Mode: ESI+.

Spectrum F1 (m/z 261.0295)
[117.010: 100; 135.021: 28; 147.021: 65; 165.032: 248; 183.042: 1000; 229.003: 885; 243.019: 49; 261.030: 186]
Likely metal adduct ion. Estimated probability 0.72. Eluted at 2.3 min.

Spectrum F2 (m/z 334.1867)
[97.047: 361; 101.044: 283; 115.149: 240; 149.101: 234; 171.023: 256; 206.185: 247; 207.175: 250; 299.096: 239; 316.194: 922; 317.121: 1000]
Best ion formula, uncertain: C15H28NO7+. This scan alone may not settle the call. Some main peaks are unassigned, so the spectrum may be mixed. Eluted at 3.7 min.

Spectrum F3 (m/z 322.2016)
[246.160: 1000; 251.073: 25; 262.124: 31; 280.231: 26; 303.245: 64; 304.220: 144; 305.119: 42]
Composition C18H28NO4+; not identified further. Eluted at 3.3 min.

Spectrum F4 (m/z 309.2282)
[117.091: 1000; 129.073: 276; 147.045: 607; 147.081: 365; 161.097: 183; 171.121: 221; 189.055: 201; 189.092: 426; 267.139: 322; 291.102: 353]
Best ion formula, uncertain: C15H33O6+. This scan alone may not settle the call. Eluted at 3.0 min.

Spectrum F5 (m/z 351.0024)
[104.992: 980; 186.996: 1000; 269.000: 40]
Likely salt cluster ion: C8H12O8Na5+. Estimated probability 0.97. Eluted at 2.6 min.

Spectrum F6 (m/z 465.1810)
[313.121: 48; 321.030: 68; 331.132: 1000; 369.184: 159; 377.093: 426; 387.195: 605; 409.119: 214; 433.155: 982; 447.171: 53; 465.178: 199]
Formula candidates: C20H35O8P2+ (score 0.55, explains 100%). Top candidate: [M+H]+ of C20H34O8P2. Assuming C20H35O8P2+: assigned ions: 447.171 C20H33O7P2+, 433.155 C19H31O7P2+, 409.119 C16H27O8P2+, 377.093 C15H23O7P2+, 369.184 C19H30O5P+, 321.030 C11H15O7P2+, 313.121 C15H22O5P+. Losses from the precursor: CH4O to 433.155, C4H8 to 409.119. Eluted at 3.6 min.

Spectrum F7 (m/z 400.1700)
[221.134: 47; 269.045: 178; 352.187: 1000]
Composition C21H26N3O3S+; not identified further. This scan alone may not settle the call. Eluted at 2.9 min.

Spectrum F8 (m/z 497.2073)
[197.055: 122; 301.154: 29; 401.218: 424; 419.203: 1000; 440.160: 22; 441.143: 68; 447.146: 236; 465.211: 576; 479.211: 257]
Best ion formula, uncertain: C25H30ClN6O3+. This scan alone may not settle the call. Eluted at 4.3 min.

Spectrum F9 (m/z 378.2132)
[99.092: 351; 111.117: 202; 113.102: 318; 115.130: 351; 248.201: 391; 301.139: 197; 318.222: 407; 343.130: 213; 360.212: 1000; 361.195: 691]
Low-mass fragments fit 111.117 C8H15+, 99.092 C5H11N2+. Eluted at 1.6 min.

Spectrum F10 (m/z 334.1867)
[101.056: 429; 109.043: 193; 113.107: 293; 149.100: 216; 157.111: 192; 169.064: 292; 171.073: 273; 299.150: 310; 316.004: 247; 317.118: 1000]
Losses from the precursor: H2O + NH3 to 299.150. Low-mass fragments fit 113.107 C6H13N2+. Eluted at 1.9 min.

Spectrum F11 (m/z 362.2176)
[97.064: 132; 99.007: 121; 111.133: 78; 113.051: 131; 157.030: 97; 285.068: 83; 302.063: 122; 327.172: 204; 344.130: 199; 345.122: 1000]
Composition C17H32NO7+; not identified further. This scan alone may not settle the call. Some main peaks are unassigned, so the spectrum may be mixed. Eluted at 1.4 min.

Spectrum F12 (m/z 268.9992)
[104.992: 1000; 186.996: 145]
Likely salt cluster ion: C6H9O6Na4+. Estimated probability 0.97. Eluted at 2.8 min.

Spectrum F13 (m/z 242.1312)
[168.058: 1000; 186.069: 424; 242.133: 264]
[M+H]+ of C13H20ClNO, probably threo-Dihydrobupropion, CC(NC(C)(C)C)C(O)c1cccc(Cl)c1. Likely class: Benzene and substituted derivatives. Estimated probability 0.78. Eluted at 3.4 min.
Ranked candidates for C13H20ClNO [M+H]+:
- threo-Dihydrobupropion, CC(NC(C)(C)C)C(O)c1cccc(Cl)c1, p=78%
- something else, p=22%
Assigned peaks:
- 168.058: C9H11ClN+ (loss of C4H10O)
- 186.069: C9H13ClNO+ (*NC(C)C(O)c1cccc(Cl)c1)
- 242.133: C13H21ClNO+ (precursor)

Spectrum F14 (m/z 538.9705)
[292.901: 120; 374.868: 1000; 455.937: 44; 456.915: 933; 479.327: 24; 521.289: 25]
Likely inorganic or metal-containing ion. This scan alone may not settle the call. Estimated probability 0.78. Eluted at 2.8 min.

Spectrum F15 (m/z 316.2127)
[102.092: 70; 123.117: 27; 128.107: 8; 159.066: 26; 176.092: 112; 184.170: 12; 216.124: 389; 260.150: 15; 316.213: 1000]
[M+H]+ of C16H29NO5; best candidate, uncertain: COC(=O)CCC(=O)OCCN1C(C)(C)CC(O)CC1(C)C. Estimated probability 0.64. Eluted at 3.2 min.
Ranked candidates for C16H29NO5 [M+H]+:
- COC(=O)CCC(=O)OCCN1C(C)(C)CC(O)CC1(C)C, p=64%
- C=C(CC(=O)OC)OOCCN1C(C)(C)CC(O)CC1(C)C, p=6%
- COC(=O)CCC(=O)OCCN1C(C)(C)CCC(O)C1(C)C, p=3%
- something else, p=27%
Assigned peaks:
- 102.092: C5H12NO+
- 123.117: C9H15+
- 159.066: C7H11O4+
- 176.092: C7H14NO4+
- 216.124: C10H18NO4+
- 316.213: C16H30NO5+ (precursor)

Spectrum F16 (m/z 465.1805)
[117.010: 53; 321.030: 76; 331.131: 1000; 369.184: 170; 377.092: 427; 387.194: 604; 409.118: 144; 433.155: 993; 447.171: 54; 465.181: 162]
Formula candidates: C20H35O8P2+ (score 0.81, explains 100%). Top candidate: [M+H]+ of C20H34O8P2. Assuming C20H35O8P2+: assigned ions: 447.171 C20H33O7P2+, 433.155 C19H31O7P2+, 409.118 C16H27O8P2+, 377.092 C15H23O7P2+, 369.184 C19H30O5P+, 321.030 C11H15O7P2+. Losses from the precursor: CH4O to 433.155, C4H8 to 409.118. Eluted at 4.4 min.

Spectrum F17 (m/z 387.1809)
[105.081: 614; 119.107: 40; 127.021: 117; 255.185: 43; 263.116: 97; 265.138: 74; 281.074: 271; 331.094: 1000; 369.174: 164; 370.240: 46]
Best ion formula, uncertain: C22H27O6+. This scan alone may not settle the call. Some main peaks are unassigned, so the spectrum may be mixed. Eluted at 3.6 min.

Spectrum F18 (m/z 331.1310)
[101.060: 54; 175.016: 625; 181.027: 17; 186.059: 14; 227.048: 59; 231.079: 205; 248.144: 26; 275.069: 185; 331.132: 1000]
Best ion formula, uncertain: C15H24O6P+. Estimated probability 0.50. Eluted at 4.1 min.
Ranked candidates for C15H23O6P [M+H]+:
- CCCCOP(=O)(OCC1(CO)COC1)Oc1ccccc1 (in silico), p=15%
- something else, p=85%
Assigned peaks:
- 101.060: C5H9O2+
- 175.016: C6H8O4P+
- 227.048: C10H12O4P+
- 231.079: C10H16O4P+
- 275.069: C11H16O6P+ (loss of C4H8)
- 331.132: C15H24O6P+ (precursor)

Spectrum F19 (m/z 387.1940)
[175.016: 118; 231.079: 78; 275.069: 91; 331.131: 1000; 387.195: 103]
Formula candidates: C19H32O6P+ (score 0.17, explains 100%). Losses from the precursor: C4H8 to 331.131. Eluted at 3.8 min.

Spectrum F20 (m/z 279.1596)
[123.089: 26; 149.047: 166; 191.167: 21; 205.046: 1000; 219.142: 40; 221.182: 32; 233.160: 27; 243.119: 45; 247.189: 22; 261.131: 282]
Composition C16H23O4+; not identified further. This scan alone may not settle the call. Some main peaks are unassigned, so the spectrum may be mixed. Eluted at 3.8 min.

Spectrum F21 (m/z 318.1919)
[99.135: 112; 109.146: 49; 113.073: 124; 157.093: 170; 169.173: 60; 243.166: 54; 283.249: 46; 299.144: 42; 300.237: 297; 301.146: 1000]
Best ion formula, uncertain: C15H28NO6+. This scan alone may not settle the call. Some main peaks are unassigned, so the spectrum may be mixed. Eluted at 3.7 min.

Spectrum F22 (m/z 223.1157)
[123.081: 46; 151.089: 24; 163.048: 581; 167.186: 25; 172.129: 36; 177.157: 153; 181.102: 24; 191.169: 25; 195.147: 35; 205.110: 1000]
Composition C13H19OS+; not identified further. This scan alone may not settle the call. Some main peaks are unassigned, so the spectrum may be mixed. Eluted at 3.9 min.

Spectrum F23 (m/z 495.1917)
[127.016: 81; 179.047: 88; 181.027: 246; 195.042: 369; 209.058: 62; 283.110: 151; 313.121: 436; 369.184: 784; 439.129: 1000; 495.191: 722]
Formula candidates: C21H37O9P2+ (score 0.81, explains 98%). Top candidate: [M+H]+ of C21H36O9P2. Assuming C21H37O9P2+: fragment formulas: 439.129 C17H29O9P2+, 369.184 C19H30O5P+, 313.121 C15H22O5P+, 283.110 C14H20O4P+, 209.058 C7H14O5P+, 195.042 C6H12O5P+, 181.027 C5H10O5P+, 179.047 C6H12O4P+, 127.016 C2H8O4P+. Losses from the precursor: C4H8 to 439.129. Eluted at 4.2 min.

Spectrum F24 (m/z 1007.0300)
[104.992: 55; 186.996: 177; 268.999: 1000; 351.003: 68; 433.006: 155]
Likely salt cluster ion: C24H36O24Na13+. Estimated probability 0.54. Eluted at 2.7 min.

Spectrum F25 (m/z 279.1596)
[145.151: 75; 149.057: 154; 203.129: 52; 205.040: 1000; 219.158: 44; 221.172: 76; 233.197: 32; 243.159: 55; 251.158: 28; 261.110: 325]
Composition C16H23O4+; not identified further. This scan alone may not settle the call. Some main peaks are unassigned, so the spectrum may be mixed. Eluted at 3.4 min.

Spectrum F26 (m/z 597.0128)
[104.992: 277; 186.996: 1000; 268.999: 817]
Likely salt cluster ion: C14H21O14Na8+. Estimated probability 0.94. Eluted at 2.6 min.

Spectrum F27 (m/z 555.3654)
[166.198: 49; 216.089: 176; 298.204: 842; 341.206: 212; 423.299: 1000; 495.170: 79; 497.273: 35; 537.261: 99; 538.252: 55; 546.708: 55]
C29H51N2O8+; most likely C29H50N2O8 as [M+H]+. No structure assigned. This scan alone may not settle the call. Estimated probability 0.81. Eluted at 3.5 min.
Assigned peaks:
- 298.204: C19H26N2O+•
- 423.299: C24H41NO5+•

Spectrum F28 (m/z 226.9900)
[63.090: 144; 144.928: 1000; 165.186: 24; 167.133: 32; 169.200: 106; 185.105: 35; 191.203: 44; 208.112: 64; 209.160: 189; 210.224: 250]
Likely inorganic or metal-containing ion. This scan alone may not settle the call. Estimated probability 0.58. Eluted at 2.8 min.

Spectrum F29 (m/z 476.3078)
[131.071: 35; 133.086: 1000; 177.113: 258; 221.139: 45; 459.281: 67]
[M+NH4]+ of C20H42O11, probably decaethylene glycol, OCCOCCOCCOCCOCCOCCOCCOCCOCCOCCO. Likely class: Organooxygen compounds. Estimated probability 0.87. Eluted at 2.6 min.
Ranked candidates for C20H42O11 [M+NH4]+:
- decaethylene glycol, OCCOCCOCCOCCOCCOCCOCCOCCOCCOCCO, p=87%
- something else, p=13%
Assigned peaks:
- 133.086: C6H13O3+ (*CCOCCOCCO)
- 177.113: C8H17O4+ (*CCOCCOCCOCCO)
- 221.139: C10H21O5+ (*CCOCCOCCOCCOCCO)
- 459.281: C20H43O11+ (loss of NH3)

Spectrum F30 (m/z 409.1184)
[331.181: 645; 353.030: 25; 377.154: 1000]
Likely metal adduct ion. This scan alone may not settle the call. Estimated probability 0.79. Eluted at 4.3 min.

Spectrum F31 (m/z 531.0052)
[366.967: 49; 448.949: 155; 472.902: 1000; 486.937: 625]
Likely inorganic or metal-containing ion. Estimated probability 0.65. Eluted at 2.8 min.

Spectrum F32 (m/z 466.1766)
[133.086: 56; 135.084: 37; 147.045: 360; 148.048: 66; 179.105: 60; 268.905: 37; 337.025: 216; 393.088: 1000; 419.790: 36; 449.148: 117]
Formula candidates: C28H24N3O4+ (score 0.92, explains 56%). Assuming C28H24N3O4+: fragments: 393.088 C24H13N2O4+, 147.045 C9H7O2+. Eluted at 3.1 min.

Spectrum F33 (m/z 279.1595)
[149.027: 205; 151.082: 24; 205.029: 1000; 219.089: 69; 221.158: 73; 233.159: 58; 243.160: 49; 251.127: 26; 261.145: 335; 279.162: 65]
Composition C16H23O4+; not identified further. This scan alone may not settle the call. Some main peaks are unassigned, so the spectrum may be mixed. Eluted at 1.7 min.

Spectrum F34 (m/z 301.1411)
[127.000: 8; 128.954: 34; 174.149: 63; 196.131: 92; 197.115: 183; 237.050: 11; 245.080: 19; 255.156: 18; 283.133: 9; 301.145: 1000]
Losses from the precursor: C4H8 to 245.080. Low-mass fragments fit 174.149 C9H20NO2+. Eluted at 2.8 min.

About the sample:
Mass spectrometer: LTQ Velos ETD
Preparation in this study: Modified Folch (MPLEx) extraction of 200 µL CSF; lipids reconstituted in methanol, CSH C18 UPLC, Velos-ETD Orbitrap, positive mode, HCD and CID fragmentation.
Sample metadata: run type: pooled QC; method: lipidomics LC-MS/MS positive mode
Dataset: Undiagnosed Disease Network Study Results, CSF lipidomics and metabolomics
